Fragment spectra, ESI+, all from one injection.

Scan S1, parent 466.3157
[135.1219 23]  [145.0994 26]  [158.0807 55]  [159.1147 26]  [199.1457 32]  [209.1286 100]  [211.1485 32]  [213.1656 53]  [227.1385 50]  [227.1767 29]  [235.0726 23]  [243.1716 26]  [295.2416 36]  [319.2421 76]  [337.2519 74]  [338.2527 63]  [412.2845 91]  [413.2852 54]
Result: The ion is C26H44NO6+. This scan alone may not settle the call. Retention 5.0 min.

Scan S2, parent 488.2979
[102.0747 5]  [159.1167 5] [C12H15+]  [184.0859 5] [C11H13NaO+•]  [207.0267 5]  [228.1387 5] [C15H18NO+]  [236.0580 5]  [241.2602 6]  [262.1145 5]  [271.2002 5]  [339.1197 5]  [347.0804 6]  [395.2473 7]  [413.2647 13] [C24H38NaO4+]  [431.2720 9] [C24H40NaO5+]  [470.2877 6] [C26H41NNaO5+]  [471.2894 5]  [475.9251 5]  [488.2969 100] [C26H43NNaO6+ precursor]
Result: Tentative composition C26H43NNaO6+. This scan alone may not settle the call. Retention 5.0 min.

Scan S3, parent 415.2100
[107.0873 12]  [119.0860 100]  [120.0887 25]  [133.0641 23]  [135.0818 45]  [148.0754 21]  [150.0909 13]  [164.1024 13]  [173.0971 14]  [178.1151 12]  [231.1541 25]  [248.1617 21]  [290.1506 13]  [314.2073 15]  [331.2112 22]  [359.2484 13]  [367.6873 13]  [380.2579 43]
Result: The ion is C24H31O6+. This scan alone may not settle the call. Much of the strong signal is not assigned to this ion. Retention 5.1 min.

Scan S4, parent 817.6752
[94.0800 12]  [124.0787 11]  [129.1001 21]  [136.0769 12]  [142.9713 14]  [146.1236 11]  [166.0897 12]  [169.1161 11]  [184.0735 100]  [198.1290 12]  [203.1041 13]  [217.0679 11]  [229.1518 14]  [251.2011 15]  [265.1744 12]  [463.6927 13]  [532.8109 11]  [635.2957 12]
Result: Tentative composition C46H94N2O7P+. This scan alone may not settle the call. Retention 5.3 min.

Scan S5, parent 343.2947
[183.1737 17] [C12H23O+]  [184.1772 4]  [240.2309 100] [C15H30NO+]  [241.2342 17]
Result: Tentative composition C19H39N2O3+. This scan alone may not settle the call. Retention 5.3 min.

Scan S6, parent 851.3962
[136.0687 11]  [144.0787 19]  [159.0867 12]  [184.0711 12]  [199.1152 13]  [229.1247 11]  [247.1251 14]  [366.1454 13] [C22H22O5+•]  [388.2423 12]  [429.1281 12]  [437.1905 100]  [438.1973 34]  [439.1875 19]  [452.2156 13]  [494.0399 13]  [544.2376 15] [C31H37NaO7+•]  [578.5273 12]  [587.1369 12]
Result: Tentative composition C48H60NaO12+. This ion alone may not settle the call. Retention 5.4 min.

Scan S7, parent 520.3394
[104.1084 11]  [124.9993 11] [C2H6O4P+]  [173.0186 12]  [184.0735 100] [C5H15NO4P+]  [185.0801 11] [C9H13O4+]  [186.0820 10]  [195.0020 11]  [227.1760 9]  [275.1429 11] [C20H19O+]  [284.2620 13]  [306.1205 10]  [307.1056 11]  [322.2395 11]  [337.2776 16]  [339.2882 10] [C21H39O3+]  [352.2811 10] [C21H38NO3+]  [437.1899 13]  [502.3370 11]
Result: Tentative composition C26H51NO7P+. Class: Glycerophospholipids. Retention 5.4 min.

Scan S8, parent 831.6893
[104.1092 11]  [141.0643 12] [C6H9N2O2+]  [184.0728 100] [C5H15NO4P+]  [185.0712 11]  [201.1174 11]  [219.1729 10] [C15H23O+]  [268.9786 10]  [344.0392 12]  [415.2045 10]  [470.3127 9]  [476.2548 10]  [550.2503 11]  [567.3312 10]  [620.0561 12]  [630.8691 10]  [734.3146 9]  [814.7276 13]  [824.5106 11]
Result: Tentatively the lipid SM 42:0;O4 (C47H97N2O8P, [M+H-H2O]+). Retention 5.6 min.

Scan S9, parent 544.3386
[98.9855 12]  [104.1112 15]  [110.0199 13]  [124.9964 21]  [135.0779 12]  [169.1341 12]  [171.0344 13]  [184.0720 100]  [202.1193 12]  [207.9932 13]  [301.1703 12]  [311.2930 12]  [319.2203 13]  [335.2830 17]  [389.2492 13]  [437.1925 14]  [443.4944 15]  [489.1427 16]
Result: Tentative composition C28H51NO7P+. This scan alone may not settle the call. Retention 5.7 min.

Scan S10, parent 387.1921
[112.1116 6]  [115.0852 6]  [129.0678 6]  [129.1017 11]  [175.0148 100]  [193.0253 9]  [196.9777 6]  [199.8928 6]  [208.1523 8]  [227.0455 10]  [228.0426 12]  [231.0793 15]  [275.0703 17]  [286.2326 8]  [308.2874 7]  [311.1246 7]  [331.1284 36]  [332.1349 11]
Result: Low-mass fragments fit 115.0852 C5H11N2O+, 112.1116 C7H14N+. No confident formula. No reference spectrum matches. Retention 5.9 min.

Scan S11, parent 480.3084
[95.0846 20] [C7H11+]  [97.1000 10] [C7H13+]  [107.0503 11]  [109.1003 17] [C8H13+]  [135.1181 15]  [153.1137 12]  [153.1309 13]  [184.0720 100] [C5H15NO4P+]  [216.0615 11] [C5H15NO6P+]  [216.8658 10]  [271.1477 10]  [278.1284 14]  [299.6887 15]  [337.2671 20]  [338.2730 16]  [339.2879 37] [C21H39O3+]  [341.3013 10] [C21H41O3+]  [478.3226 38]
Result: Tentative composition C23H47NO7P+. This scan alone may not settle the call. Retention 5.9 min.

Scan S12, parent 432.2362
[103.0537 7] [C8H7+]  [107.0859 19] [C8H11+]  [111.0425 9] [C6H7O2+]  [118.0793 7]  [119.0854 100] [C9H11+]  [120.0876 14]  [129.0536 10] [C6H9O3+]  [133.0642 30] [C9H9O+]  [135.0804 68] [C9H11O+]  [136.0835 10]  [140.0979 7]  [157.1006 7] [C12H13+]  [189.0520 7]  [211.0650 7]  [312.7680 8]  [321.0270 9]  [337.1093 7]  [337.2700 7]
Result: Tentative composition C24H34NO6+. Retention 5.9 min.

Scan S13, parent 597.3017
[95.0863 8] [C7H11+]  [98.9850 9]  [104.1082 13]  [149.1304 8]  [259.1201 7]  [261.0822 10]  [263.2338 10]  [264.2750 9]  [266.1591 9]  [272.1337 7]  [286.3040 9]  [336.2554 7]  [337.2742 100] [C21H37O3+]  [338.2815 12]  [339.2891 10] [C21H39O3+]  [341.2900 8]  [459.2042 7]  [595.3836 8]
Result: Tentatively the lipid LPI 18:2 (C27H49O12P, [M+H]+). Retention 6.1 min.

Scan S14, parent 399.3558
[107.0873 13]  [109.0650 10] [C7H9O+]  [110.0679 10]  [119.0867 27]  [150.1396 12]  [162.0057 12]  [170.9798 11]  [192.9586 12]  [221.1017 16]  [239.2327 14]  [264.2676 15] [C18H34N+]  [278.1018 10]  [283.2608 15] [C18H35O2+]  [296.2933 100] [C19H38NO+]  [297.2932 10]  [337.2029 13]  [339.2221 13]  [375.1464 10]
Result: Tentative composition C23H47N2O3+. Class: Carboxylic acids and derivatives. Retention 6.1 min.
Structure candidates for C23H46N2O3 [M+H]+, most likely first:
pendecamaine, CCCCCCCCCCCCCCCC(=O)NCCC[N+](C)(C)CC(=O)[O-]: 0.49
none of these: 0.51

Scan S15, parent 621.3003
[107.0926 25]  [119.0848 33] [C9H11+]  [133.1044 29]  [135.1157 28] [C10H15+]  [137.1340 29]  [155.0126 20]  [173.0211 20] [C3H10O6P+]  [203.1763 21]  [283.0187 38] [C8H12O9P+]  [287.2324 19]  [300.1568 19] [C15H24O6+•]  [324.9857 19]  [337.2150 19]  [337.2686 27]  [361.2716 100] [C23H37O3+]  [362.2755 33]  [437.1940 38] [C19H34O9P+]  [477.9913 30]
Result: Tentatively the lipid LPI 20:4 (C29H49O12P, [M+H]+). Retention 6.1 min.

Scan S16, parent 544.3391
[104.1084 8]  [124.9991 5] [C2H6O4P+]  [146.9812 21]  [184.0728 100] [C5H15NO4P+]  [185.0775 4]  [337.2718 11] [C21H37O3+]  [339.2875 5] [C21H39O3+]  [483.2476 8]  [485.2620 3]
Result: Likely the lipid LPC 20:4 (C28H50NO7P, [M+H]+). Retention 6.3 min.

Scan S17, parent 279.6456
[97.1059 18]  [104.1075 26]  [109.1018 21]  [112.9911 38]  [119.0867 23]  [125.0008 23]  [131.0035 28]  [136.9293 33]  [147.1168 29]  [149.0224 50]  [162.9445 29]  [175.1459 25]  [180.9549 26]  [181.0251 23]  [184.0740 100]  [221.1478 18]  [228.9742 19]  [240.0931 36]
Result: No confident formula. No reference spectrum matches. Retention 6.3 min.

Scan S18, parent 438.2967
[58.0069 7]  [123.1172 14] [C9H15+]  [129.0993 7]  [140.0660 11]  [143.0519 7]  [155.0108 17] [C3H8O5P+]  [181.1603 8]  [188.1236 9]  [264.2635 10]  [266.2819 100] [C18H36N+]  [266.3278 7]  [267.2847 18]  [284.2926 19] [C18H38NO+]  [285.2935 6]  [298.8940 7]  [303.1181 8]  [364.2605 14] [C18H39NO4P+]  [380.1759 7]
Result: Tentatively the lipid LPE O-16:1 (C21H44NO6P, [M+H]+). Retention 6.3 min.

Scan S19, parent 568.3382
[104.1063 8] [C5H14NO+]  [124.9998 7] [C2H6O4P+]  [133.0982 5]  [146.9807 13]  [184.0716 100] [C5H15NO4P+]  [185.0749 10]  [207.9951 3]  [265.0899 4]  [363.2880 4]  [383.2586 3]
Result: Likely the lipid LPC 22:6 (C30H50NO7P, [M+H]+). Retention 6.3 min.

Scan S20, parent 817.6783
[104.1082 14]  [124.9986 6]  [133.0914 7]  [159.1091 6]  [174.0818 6]  [184.0720 100] [C5H15NO4P+]  [185.0760 18]  [217.1146 6]  [340.1527 6]  [437.1904 6]  [447.1272 6]  [485.2595 11]  [502.3188 6]  [518.3209 17]  [542.3177 7]  [544.3307 8]  [566.3058 8]  [817.6729 10] [C46H94N2O7P+ precursor]
Result: Tentatively the lipid PC O-38:2 (C46H90NO7P, [M+NH4]+). This scan alone may not settle the call. Retention 6.4 min.

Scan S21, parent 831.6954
[94.0993 9]  [160.8794 9]  [168.0682 9]  [177.1138 7]  [184.0717 100] [C5H15NO4P+]  [185.0703 10] [C11H9N2O+]  [204.0799 9] [C15H10N+]  [265.1422 9] [C15H21O4+]  [269.2103 8] [C16H29O3+]  [307.1892 9] [C18H27O4+]  [325.1688 9]  [384.3976 8]  [437.1913 10]  [516.7273 9]  [524.3149 8]  [542.3055 11]  [544.3420 16]  [560.2183 8]
Result: Tentative composition C47H96N2O7P+. This scan alone may not settle the call. Retention 6.4 min.

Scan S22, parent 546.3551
[104.1084 7]  [124.9988 4]  [146.9818 9]  [184.0719 100] [C5H15NO4P+]  [185.0751 9]  [207.9963 13]  [258.1086 3]  [339.2882 18] [C21H39O3+]  [340.2892 6]  [363.2871 4] [C23H39O3+]  [459.2440 6]  [485.2596 15]  [486.2679 3]  [544.3381 3]
Result: C28H53NO7P+; most likely C28H52NO7P as [M+H]+. No structure assigned. Class: Glycerophospholipids. Retention 6.6 min.

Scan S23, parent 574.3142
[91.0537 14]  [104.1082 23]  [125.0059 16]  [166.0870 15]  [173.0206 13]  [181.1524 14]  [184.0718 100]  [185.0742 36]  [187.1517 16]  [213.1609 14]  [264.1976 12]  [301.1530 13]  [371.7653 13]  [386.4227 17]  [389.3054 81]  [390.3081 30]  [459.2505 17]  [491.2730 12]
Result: Low-mass fragments fit 91.0537 C7H7+. No confident formula. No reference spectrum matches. Retention 6.6 min.

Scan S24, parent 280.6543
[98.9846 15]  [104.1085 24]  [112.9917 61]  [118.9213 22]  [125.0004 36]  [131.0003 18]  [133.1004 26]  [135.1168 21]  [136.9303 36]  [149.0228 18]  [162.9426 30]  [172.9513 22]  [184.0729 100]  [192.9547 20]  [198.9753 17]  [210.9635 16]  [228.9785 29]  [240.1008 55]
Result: Reads as inorganic or metal-containing ion. This scan alone may not settle the call. Retention 6.6 min.

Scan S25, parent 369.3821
[110.0701 6]  [162.9459 6]  [168.1533 9]  [203.0532 6]  [205.0902 7]  [210.9639 7]  [227.1071 7]  [245.0751 9]  [251.1445 8]  [252.2672 8] [C17H34N+]  [255.2757 6]  [256.2580 6]  [307.0882 6]  [310.3066 13]  [324.3236 100] [C21H42NO+]  [324.3663 6]  [325.3296 21]  [352.1170 7]
Result: C23H49N2O+; most likely C23H48N2O as [M+H]+. No structure assigned. Retention 6.9 min.
Structure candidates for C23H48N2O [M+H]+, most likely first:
Stearamidopropyl dimethylamine, CCCCCCCCCCCCCCCCCC(=O)NCCCN(C)C: 0.43
N-[3-(dimethylamino)propyl]-16-methylheptadecanamide, CC(C)CCCCCCCCCCCCCCC(=O)NCCCN(C)C: 0.13
none of these: 0.44

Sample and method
Organism or sample type: Homo sapiens
MS platform: maXis
Sample metadata: clinical group: cystic fibrosis; material: cystic fibrosis sputum; treatment: uncultured sputum
Title: WinCF pH Experiment Dec 2015
